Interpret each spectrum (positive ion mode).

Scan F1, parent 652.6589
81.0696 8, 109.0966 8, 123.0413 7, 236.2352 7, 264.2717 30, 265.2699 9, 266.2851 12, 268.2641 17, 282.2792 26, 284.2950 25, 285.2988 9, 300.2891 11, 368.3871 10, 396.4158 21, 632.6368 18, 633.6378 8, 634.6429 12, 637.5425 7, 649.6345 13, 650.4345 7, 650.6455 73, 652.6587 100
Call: Tentative composition C42H86NO3+. RT = 803 s

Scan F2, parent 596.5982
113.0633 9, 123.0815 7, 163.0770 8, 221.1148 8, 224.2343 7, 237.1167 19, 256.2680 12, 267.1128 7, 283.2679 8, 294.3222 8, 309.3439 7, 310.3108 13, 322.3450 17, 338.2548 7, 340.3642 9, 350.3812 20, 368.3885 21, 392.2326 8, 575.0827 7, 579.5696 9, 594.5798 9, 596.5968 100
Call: Tentative composition C38H78NO3+. RT = 803 s

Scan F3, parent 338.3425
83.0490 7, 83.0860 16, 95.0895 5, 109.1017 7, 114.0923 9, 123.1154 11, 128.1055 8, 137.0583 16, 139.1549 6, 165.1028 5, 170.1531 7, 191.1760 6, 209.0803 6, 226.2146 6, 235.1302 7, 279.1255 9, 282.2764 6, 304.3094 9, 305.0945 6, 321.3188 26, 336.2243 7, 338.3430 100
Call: Tentative composition C22H44NO+. RT = 803 s

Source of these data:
Instrument: maXis 4G
Run details: method: maXis 4G LC-MS; run type: blank
Project: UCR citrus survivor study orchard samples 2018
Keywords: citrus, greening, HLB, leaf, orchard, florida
